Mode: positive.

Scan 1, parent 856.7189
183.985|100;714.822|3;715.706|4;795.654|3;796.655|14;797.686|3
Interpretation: Best ion formula, uncertain: C50H99NO7P+. A better scan would help confirm this. Some main peaks are unassigned, so the spectrum may be mixed. RT = 1493 s

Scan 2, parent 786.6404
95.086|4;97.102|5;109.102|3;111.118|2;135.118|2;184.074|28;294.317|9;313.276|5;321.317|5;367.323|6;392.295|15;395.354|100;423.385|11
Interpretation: Tentatively the lipid PE O-40:2 (C45H88NO7P, [M+H]+). RT = 1493 s.
Annotated peaks: 423.385 C27H51O3+; 395.354 C25H47O3+; 392.295 C20H43NO4P+; 367.323 C23H43O3+; 321.317 C22H41O+; 313.276 C19H37O3+; 294.317 C20H40N+; 184.074 C5H15NO4P+; 97.102 C7H13+; 95.086 C7H11+

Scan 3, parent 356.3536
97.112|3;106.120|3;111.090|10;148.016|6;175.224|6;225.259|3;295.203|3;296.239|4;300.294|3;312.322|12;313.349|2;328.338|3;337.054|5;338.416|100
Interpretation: Ion formula C22H46NO2+; adduct and structure open. Some main peaks are unassigned, so the spectrum may be mixed. RT = 1496 s

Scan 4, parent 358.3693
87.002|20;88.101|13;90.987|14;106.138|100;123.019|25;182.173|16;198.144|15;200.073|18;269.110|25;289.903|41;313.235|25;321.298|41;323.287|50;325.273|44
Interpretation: Best ion formula, uncertain: C22H48NO2+. RT = 1496 s

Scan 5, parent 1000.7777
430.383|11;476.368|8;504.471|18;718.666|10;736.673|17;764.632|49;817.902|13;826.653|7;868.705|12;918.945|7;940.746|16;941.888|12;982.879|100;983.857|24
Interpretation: Best ion formula, uncertain: C60H107NO8P+. A better scan would help confirm this. RT = 1497 s

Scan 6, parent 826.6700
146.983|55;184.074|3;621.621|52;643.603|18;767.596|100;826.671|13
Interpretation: Ion C46H94NNaO7P+, likely [M+Na]+ of C46H94NO7P; structure open. Class: Glycerophospholipids. RT = 1497 s.
Annotated peaks: 826.671 C46H94NNaO7P+ precursor; 767.596 C43H85NaO7P+ (C3H9N lost); 643.603 C41H80NaO3+; 621.621 C41H81O3+; 146.983 C2H5NaO4P+

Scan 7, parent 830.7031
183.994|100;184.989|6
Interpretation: Best ion formula, uncertain: C48H97NO7P+. RT = 1500 s.
Annotated peaks: 183.994 C7H5O4P+•

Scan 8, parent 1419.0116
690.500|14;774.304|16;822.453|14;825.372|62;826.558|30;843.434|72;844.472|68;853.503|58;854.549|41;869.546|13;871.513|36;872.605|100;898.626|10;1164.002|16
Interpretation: Best ion formula, uncertain: C77H146NO17P2+. Some main peaks are unassigned, so the spectrum may be mixed. RT = 1500 s

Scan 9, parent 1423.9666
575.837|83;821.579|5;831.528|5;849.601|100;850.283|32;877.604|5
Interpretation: Best ion formula, uncertain: C77H142NaO17P2+. A better scan would help confirm this. Some main peaks are unassigned, so the spectrum may be mixed. RT = 1501 s

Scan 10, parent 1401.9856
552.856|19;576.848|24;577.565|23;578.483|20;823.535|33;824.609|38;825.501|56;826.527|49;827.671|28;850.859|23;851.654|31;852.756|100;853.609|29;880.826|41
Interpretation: Best ion formula, uncertain: C77H143O17P2+. Another ion of the same compound would help confirm this. Some main peaks are unassigned, so the spectrum may be mixed. RT = 1502 s

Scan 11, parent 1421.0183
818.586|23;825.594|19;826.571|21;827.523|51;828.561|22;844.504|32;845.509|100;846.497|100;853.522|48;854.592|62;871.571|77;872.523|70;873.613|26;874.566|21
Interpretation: Best ion formula, uncertain: C77H146NO17P2+. What was isolated is the M+2 isotope of that ion. RT = 1502 s

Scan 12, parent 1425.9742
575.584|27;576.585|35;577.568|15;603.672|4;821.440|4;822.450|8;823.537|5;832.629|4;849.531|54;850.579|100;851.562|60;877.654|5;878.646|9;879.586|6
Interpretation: Best ion formula, uncertain: C77H142NaO17P2+. What was isolated is the M+2 isotope of that ion. RT = 1505 s

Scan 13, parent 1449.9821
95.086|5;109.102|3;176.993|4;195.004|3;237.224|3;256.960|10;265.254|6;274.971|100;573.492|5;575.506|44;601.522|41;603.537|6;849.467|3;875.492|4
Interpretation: Best ion formula, uncertain: C79H144NaO17P2+. RT = 1508 s.
Annotated peaks: 274.971 C3H10NaO9P2+; 265.254 C18H33O+; 256.960 C3H8NaO8P2+; 95.086 C7H11+

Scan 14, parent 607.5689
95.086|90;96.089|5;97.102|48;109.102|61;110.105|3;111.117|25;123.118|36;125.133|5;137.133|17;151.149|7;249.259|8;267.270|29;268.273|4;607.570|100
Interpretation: Ion formula C39H75O4+; adduct and structure open. Class: Glycerolipids. RT = 1510 s.
Annotated peaks: 607.570 C39H75O4+ precursor; 267.270 C18H35O+; 249.259 C18H33+; 151.149 C11H19+; 137.133 C10H17+; 125.133 C9H17+; 123.118 C9H15+; 111.117 C8H15+; 109.102 C8H13+; 97.102 C7H13+; 95.086 C7H11+

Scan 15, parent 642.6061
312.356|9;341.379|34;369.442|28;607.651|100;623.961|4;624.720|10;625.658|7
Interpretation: Best ion formula, uncertain: C39H80NO5+. Some main peaks are unassigned, so the spectrum may be mixed. RT = 1512 s

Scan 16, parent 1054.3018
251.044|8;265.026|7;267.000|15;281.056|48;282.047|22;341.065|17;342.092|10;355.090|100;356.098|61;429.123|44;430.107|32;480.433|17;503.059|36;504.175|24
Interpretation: Reads as siloxane background ion. A better scan would help confirm this. RT = 1517 s

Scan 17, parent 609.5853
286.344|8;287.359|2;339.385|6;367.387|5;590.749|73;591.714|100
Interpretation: Reads as inorganic or metal-containing ion. RT = 1520 s

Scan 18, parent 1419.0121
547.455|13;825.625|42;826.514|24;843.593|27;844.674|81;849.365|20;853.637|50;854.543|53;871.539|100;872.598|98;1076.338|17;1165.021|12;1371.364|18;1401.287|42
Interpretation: Best ion formula, uncertain: C77H146NO17P2+. Some main peaks are unassigned, so the spectrum may be mixed. RT = 1521 s

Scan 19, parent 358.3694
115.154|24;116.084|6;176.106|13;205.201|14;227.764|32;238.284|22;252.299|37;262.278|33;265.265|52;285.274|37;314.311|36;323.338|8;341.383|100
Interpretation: Best ion formula, uncertain: C22H48NO2+. Some main peaks are unassigned, so the spectrum may be mixed. RT = 1522 s

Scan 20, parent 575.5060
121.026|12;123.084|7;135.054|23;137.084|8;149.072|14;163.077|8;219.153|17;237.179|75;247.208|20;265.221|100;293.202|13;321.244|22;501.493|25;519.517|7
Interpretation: Best ion formula, uncertain: C37H67O4+. Some main peaks are unassigned, so the spectrum may be mixed. RT = 1523 s

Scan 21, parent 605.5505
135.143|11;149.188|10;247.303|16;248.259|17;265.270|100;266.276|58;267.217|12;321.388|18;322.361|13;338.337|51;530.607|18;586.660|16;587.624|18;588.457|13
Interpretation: Best ion formula, uncertain: C37H74NaO4+. Another ion of the same compound would help confirm this. RT = 1524 s

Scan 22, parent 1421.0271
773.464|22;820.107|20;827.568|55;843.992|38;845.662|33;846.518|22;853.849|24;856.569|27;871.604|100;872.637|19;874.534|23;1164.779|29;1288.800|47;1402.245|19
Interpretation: Best ion formula, uncertain: C77H148NO17P2+. A better scan would help confirm this. Some main peaks are unassigned, so the spectrum may be mixed. RT = 1529 s

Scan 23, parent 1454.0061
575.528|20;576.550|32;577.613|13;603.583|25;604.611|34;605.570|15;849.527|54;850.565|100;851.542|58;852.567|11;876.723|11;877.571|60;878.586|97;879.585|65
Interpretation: Best ion formula, uncertain: C79H146NaO17P2+. What was isolated is the M+2 isotope of that ion. RT = 1532 s

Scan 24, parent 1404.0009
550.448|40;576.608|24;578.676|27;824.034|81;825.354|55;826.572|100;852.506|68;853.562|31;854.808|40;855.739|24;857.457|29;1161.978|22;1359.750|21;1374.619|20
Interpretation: Best ion formula, uncertain: C77H145O17P2+. Another ion of the same compound would help confirm this. Some main peaks are unassigned, so the spectrum may be mixed. RT = 1533 s

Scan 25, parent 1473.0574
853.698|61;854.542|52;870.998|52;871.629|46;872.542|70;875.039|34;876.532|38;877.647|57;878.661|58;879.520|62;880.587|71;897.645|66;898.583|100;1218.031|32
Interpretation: Best ion formula, uncertain: C81H152NO17P2+. Some main peaks are unassigned, so the spectrum may be mixed. RT = 1534 s

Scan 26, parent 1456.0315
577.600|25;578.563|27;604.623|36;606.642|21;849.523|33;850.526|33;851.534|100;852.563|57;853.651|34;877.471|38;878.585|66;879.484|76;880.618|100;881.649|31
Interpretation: Best ion formula, uncertain: C81H149O17P2+. Another ion of the same compound would help confirm this. Some main peaks are unassigned, so the spectrum may be mixed. RT = 1536 s

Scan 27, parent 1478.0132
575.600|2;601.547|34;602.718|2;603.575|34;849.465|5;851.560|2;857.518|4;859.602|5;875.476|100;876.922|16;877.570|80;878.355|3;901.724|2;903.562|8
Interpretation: Best ion formula, uncertain: C81H148NaO17P2+. A better scan would help confirm this. Some main peaks are unassigned, so the spectrum may be mixed. RT = 1537 s

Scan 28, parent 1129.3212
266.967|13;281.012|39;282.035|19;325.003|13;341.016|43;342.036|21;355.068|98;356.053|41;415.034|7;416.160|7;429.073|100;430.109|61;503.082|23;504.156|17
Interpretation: Reads as siloxane background ion. A better scan would help confirm this. RT = 1539 s

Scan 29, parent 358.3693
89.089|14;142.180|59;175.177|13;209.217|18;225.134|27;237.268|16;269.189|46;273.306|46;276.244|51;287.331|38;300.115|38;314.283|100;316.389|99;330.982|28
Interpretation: Best ion formula, uncertain: C22H48NO2+. Some main peaks are unassigned, so the spectrum may be mixed. RT = 1543 s

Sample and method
Sample origin: Homo sapiens
Mass spectrometer: LTQ Orbitrap Velos
Preparation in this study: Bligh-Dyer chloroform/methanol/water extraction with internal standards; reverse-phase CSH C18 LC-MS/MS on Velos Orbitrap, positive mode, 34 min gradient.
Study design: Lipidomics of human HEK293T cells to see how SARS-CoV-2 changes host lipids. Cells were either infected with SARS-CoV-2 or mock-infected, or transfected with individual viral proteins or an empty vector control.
This injection: material: cells; treatment: viral protein NSP5 C145A mutant plasmid; time: 48 h; strain: HEK293T
Title: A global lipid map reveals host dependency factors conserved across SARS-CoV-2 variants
